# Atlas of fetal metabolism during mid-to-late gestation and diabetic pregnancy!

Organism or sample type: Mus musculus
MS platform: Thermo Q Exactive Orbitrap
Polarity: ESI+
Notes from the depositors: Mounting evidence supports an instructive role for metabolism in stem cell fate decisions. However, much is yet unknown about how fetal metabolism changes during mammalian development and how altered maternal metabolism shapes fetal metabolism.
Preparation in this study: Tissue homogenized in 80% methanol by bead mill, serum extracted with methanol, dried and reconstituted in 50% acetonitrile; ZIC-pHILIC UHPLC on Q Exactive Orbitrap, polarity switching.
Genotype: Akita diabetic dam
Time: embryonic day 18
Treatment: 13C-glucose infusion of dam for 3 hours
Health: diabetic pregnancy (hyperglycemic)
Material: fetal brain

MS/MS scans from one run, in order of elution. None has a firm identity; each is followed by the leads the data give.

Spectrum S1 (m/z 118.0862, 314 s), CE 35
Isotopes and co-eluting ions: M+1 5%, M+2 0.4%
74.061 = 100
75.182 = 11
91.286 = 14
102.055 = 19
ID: Ion formula C5H12NO2+; adduct and structure open. Confidence 0.99.
Peak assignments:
m/z 74.061 C3H8NO+ (loss of C2H4O)
m/z 102.055 C4H8NO2+ (loss of CH4)

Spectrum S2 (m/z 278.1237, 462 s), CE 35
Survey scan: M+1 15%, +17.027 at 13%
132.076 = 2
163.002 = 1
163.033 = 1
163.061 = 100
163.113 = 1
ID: [M+H]+ of C12H15N5O3, probably Queuine, Nc1nc2[nH]cc(CNC3C=CC(O)C3O)c2c(=O)[nH]1. Likely class: Pyrrolopyrimidines. Confidence 0.82.
Candidates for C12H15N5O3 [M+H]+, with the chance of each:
0.82 Queuine, Nc1nc2[nH]cc(CNC3C=CC(O)C3O)c2c(=O)[nH]1
0.18 none of these
Peak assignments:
m/z 163.061 C7H7N4O+ from *Cc1c[nH]c2nc(N)[nH]c(=O)c12

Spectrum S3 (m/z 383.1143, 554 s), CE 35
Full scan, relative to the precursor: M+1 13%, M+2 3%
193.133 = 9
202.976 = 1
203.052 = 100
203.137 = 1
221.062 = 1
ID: Likely myo-Inositol, OC1C(O)C(O)C(O)C(O)C1O or a close isomer (C6H12O6, [2M+Na]+). This ion alone may not settle the call. Confidence 0.79.
Peak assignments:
m/z 203.052 C6H12NaO6+

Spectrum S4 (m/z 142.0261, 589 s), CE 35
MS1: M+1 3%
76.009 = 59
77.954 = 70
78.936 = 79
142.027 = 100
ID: Ion formula C4H9KNO2+; adduct and structure open. This ion alone may not settle the call.

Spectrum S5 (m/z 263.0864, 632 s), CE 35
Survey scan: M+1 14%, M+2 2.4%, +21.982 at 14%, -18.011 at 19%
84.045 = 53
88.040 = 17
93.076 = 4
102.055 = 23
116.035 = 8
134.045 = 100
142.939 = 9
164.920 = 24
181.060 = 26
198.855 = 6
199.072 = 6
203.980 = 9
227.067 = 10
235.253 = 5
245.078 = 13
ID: Likely NC(CCC(=O)O)C(=O)NC(CC(=O)O)C(=O)O or a close isomer (C9H14N2O7, [M+H]+). Likely class: Carboxylic acids and derivatives. Confidence 0.70.
Candidates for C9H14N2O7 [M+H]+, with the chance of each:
0.70 NC(CCC(=O)O)C(=O)NC(CC(=O)O)C(=O)O
0.07 Glutamylaspartate, NC(CCC(=O)NC(CC(=O)O)C(=O)O)C(=O)O
0.23 none of these
Peak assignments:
m/z 84.045 C4H6NO+
m/z 88.040 C3H6NO2+
m/z 102.055 C4H8NO2+
m/z 116.035 C4H6NO3+
m/z 134.045 C4H8NO4+
m/z 181.060 C8H9N2O3+ (loss of CH6O4)
m/z 199.072 C8H11N2O4+ (loss of CH2O2 + H2O)
m/z 227.067 C9H11N2O5+ (loss of 2 H2O)
m/z 245.078 C9H13N2O6+ (loss of H2O)

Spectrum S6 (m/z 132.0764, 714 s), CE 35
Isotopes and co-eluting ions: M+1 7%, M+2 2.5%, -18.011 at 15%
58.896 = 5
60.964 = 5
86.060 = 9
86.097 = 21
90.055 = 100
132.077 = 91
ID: Low-mass fragments fit 90.055 C3H8NO2+, 86.060 C4H8NO+. Ranked ion formulas (unconfirmed): C4H10N3O2+ 0.22.

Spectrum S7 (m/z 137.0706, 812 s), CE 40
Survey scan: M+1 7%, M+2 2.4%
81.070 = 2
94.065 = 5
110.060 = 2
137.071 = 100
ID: Ion C7H9N2O+, likely [M]+ of C7H9N2O; structure open. Likely class: Pyridines and derivatives. Confidence 0.82.
Candidates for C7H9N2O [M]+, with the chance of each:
0.44 1-Methylnicotinamide, C[n+]1cccc(C(N)=O)c1
0.56 none of these
Peak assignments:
m/z 81.070 C6H9+ (loss of CN2O)
m/z 94.065 C6H8N+ (loss of HNCO)
m/z 110.060 C6H8NO+ (loss of HCN)
m/z 137.071 precursor

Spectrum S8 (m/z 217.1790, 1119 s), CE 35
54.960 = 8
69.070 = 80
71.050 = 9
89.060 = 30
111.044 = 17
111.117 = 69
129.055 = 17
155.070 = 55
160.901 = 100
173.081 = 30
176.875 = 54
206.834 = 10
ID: Best ion formula, uncertain: C12H25O3+. This spectrum alone may not be enough to confirm it. Much of the strong signal is not assigned to this ion. The spectrum may be mixed.
